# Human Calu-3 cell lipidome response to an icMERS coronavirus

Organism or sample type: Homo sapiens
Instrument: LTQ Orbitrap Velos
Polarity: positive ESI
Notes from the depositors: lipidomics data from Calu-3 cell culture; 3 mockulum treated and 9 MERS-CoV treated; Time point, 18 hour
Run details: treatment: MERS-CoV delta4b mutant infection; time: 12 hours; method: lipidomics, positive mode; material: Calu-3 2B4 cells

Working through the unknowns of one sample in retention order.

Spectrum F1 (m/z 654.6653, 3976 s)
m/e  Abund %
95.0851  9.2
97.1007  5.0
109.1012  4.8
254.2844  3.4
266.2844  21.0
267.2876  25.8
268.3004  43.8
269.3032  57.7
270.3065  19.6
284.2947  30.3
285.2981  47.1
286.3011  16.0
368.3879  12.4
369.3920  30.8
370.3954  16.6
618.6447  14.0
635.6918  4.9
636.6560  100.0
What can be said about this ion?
Tentative composition C42H86NO3+. The selected precursor is its M+2 isotope peak.

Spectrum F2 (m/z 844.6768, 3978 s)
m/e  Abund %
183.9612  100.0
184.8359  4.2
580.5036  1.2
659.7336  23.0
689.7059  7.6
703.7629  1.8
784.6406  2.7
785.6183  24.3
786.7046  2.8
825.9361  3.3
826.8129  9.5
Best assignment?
Tentative composition C48H95NO8P+. This scan alone may not settle the call. Some main peaks are unassigned, so the spectrum may be mixed.

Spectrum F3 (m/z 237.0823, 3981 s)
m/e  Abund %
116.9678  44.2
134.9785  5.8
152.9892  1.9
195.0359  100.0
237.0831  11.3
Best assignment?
Probably not a sample metabolite as such: calcium adduct ion, CaC8H21O3S+.

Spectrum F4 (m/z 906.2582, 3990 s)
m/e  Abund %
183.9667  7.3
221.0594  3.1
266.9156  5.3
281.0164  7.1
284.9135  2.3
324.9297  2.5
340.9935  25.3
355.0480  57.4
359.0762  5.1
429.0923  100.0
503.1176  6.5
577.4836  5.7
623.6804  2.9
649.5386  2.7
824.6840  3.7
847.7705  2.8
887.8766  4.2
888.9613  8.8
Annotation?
Reads as siloxane background ion. This scan alone may not settle the call.

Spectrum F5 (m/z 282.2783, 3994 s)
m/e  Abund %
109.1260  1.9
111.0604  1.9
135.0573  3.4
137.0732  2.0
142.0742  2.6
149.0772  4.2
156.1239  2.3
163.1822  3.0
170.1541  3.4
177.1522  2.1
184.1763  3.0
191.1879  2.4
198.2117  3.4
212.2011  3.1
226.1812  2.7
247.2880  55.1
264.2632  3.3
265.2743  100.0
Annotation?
Ion formula C18H36NO+; adduct and structure open. This scan alone may not settle the call.

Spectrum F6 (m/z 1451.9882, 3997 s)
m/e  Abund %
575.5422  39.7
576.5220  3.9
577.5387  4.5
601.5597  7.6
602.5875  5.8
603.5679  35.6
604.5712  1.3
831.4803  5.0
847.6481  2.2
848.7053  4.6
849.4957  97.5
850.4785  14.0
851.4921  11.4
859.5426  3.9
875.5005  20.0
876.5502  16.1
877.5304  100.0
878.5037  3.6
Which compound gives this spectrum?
Tentative composition C79H146NaO17P2+. This scan alone may not settle the call. Some main peaks are unassigned, so the spectrum may be mixed.

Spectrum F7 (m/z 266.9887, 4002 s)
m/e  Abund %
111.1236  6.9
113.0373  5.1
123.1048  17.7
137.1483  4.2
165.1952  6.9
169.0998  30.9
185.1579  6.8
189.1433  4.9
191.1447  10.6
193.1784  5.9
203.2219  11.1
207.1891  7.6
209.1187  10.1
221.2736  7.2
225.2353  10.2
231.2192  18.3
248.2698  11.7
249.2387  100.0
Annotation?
Reads as inorganic or metal-containing ion. This scan alone may not settle the call.

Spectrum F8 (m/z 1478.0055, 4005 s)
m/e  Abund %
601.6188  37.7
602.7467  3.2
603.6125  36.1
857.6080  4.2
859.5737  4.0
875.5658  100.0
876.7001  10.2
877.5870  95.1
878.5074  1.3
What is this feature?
Tentative composition C81H148NaO17P2+. This scan alone may not settle the call. Some main peaks are unassigned, so the spectrum may be mixed.

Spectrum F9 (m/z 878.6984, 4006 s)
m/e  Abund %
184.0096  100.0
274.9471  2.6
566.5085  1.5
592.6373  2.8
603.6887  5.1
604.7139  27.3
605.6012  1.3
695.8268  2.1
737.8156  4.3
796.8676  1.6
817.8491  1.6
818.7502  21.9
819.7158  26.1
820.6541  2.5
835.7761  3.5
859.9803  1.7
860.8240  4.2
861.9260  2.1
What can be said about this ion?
Tentative composition C52H97NO7P+. Some main peaks are unassigned, so the spectrum may be mixed.

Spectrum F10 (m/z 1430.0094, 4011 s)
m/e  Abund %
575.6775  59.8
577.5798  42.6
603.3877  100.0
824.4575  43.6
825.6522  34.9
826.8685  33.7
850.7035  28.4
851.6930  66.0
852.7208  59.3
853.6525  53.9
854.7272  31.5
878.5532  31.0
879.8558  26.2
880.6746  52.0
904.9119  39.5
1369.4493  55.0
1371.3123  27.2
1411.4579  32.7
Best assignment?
Tentative composition C79H147O17P2+. This ion alone may not settle the call. Some main peaks are unassigned, so the spectrum may be mixed.

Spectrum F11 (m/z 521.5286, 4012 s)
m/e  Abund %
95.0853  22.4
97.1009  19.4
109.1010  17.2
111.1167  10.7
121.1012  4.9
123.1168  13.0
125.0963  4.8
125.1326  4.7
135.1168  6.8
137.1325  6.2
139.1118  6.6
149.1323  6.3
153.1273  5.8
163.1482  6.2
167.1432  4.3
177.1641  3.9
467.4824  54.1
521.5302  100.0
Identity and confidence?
Reads as inorganic or metal-containing ion. This scan alone may not settle the call.

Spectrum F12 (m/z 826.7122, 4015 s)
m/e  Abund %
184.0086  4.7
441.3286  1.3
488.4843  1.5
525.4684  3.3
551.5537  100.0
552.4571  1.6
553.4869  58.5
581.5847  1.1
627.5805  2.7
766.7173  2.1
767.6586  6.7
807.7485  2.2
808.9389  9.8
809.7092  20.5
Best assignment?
Ion formula C49H96NO8+; adduct and structure open. This scan alone may not settle the call.

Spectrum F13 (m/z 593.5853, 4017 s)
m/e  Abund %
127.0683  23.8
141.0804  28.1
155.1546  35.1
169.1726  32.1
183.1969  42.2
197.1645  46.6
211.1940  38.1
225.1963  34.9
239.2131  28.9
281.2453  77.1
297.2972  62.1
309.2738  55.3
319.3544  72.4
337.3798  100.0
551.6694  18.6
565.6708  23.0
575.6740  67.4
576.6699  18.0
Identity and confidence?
Tentative composition C39H77O3+. This scan alone may not settle the call.

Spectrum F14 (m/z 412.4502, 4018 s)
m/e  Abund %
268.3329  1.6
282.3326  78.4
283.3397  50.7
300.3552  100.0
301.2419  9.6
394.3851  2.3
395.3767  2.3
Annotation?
Tentative composition C27H58NO+. This scan alone may not settle the call. Some main peaks are unassigned, so the spectrum may be mixed.

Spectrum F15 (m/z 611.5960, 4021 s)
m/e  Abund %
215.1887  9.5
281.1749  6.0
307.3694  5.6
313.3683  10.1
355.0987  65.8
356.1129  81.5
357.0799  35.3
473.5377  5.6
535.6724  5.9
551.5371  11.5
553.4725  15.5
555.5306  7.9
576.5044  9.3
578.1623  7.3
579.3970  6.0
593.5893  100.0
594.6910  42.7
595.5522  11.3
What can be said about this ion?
Tentative composition C39H79O4+.

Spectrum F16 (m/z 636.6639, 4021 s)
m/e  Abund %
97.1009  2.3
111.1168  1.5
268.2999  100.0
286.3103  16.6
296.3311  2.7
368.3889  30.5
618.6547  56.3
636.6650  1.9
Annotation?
Tentatively N-[(2S,3R)-3-hydroxyoctadecan-2-yl]tetracosanamide, CCCCCCCCCCCCCCCCCCCCCCCC(=O)NC(C)C(O)CCCCCCCCCCCCCCC or a related isomer (C42H85NO2, [M+H]+).
Candidates for C42H85NO2 [M+H]+, with the chance of each: N-[(2S,3R)-3-hydroxyoctadecan-2-yl]tetracosanamide, CCCCCCCCCCCCCCCCCCCCCCCC(=O)NC(C)C(O)CCCCCCCCCCCCCCC, p=53% | N-(1-hydroxyoctadecan-2-yl)tetracosanamide, CCCCCCCCCCCCCCCCCCCCCCCC(=O)NC(CO)CCCCCCCCCCCCCCCC, p=5% | something else, p=42%
Peak assignments: m/z 268.2999 C18H38N+ | m/z 286.3103 C18H40NO+ | m/z 368.3889 C24H50NO+ | m/z 618.6547 C42H84NO+ (H2O lost) | m/z 636.6650 precursor

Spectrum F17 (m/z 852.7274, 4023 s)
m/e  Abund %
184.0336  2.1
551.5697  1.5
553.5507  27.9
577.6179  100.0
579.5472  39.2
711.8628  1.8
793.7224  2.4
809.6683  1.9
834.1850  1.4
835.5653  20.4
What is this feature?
Tentative composition C51H98NO8+. This scan alone may not settle the call.

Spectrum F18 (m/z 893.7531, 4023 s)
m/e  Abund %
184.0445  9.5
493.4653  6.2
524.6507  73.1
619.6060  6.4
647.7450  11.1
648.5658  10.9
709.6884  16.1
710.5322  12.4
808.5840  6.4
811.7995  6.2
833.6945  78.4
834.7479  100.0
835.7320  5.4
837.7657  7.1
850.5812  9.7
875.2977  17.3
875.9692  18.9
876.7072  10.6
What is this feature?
Tentative composition C53H101N2O8+. This ion alone may not settle the call.

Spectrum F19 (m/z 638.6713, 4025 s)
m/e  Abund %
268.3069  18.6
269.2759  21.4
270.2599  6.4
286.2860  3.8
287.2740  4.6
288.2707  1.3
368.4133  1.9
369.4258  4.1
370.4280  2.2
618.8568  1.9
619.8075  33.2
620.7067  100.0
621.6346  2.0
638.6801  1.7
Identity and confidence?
Tentative composition C42H86NO2+. The selected precursor is its M+2 isotope peak.

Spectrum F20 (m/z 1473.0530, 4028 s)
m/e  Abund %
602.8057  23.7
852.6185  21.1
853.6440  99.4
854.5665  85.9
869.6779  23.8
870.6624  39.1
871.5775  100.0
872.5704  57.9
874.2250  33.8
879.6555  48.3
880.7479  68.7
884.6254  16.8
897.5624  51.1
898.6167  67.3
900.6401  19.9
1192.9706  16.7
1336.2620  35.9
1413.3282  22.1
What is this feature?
Tentative composition C81H152NO17P2+. Some main peaks are unassigned, so the spectrum may be mixed.

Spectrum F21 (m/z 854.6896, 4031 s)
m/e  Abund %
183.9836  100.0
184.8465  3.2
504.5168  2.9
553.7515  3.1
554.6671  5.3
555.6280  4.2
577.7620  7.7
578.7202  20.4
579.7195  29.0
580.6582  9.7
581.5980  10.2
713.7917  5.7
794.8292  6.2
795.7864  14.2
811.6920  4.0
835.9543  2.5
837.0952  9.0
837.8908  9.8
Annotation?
Tentative composition C48H96NNaO7P+. The selected precursor is its M+2 isotope peak.

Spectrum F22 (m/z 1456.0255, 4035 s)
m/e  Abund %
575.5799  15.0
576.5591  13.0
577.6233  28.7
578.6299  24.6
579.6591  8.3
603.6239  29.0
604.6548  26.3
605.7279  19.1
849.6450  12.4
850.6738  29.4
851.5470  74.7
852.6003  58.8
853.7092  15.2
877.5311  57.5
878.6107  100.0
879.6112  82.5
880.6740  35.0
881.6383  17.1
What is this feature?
Tentative composition C81H149O17P2+. This ion alone may not settle the call. Some main peaks are unassigned, so the spectrum may be mixed.

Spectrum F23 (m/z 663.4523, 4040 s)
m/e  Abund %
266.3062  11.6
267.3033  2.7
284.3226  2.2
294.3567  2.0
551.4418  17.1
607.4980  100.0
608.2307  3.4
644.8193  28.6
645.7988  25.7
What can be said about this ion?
Ion formula C42H64O4P+; adduct and structure open. This scan alone may not settle the call. Some main peaks are unassigned, so the spectrum may be mixed.

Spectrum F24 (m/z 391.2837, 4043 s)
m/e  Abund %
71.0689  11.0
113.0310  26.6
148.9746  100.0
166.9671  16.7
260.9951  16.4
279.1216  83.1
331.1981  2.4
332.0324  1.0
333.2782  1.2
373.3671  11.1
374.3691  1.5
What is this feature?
Tentative composition C24H39O4+. This scan alone may not settle the call. Some main peaks are unassigned, so the spectrum may be mixed.

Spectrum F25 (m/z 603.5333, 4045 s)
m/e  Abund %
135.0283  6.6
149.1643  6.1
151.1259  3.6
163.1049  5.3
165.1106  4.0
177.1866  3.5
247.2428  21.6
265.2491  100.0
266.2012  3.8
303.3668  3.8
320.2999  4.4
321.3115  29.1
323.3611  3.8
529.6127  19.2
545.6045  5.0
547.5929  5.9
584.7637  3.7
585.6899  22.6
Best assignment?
Ion formula C39H71O4+; adduct and structure open. This scan alone may not settle the call.
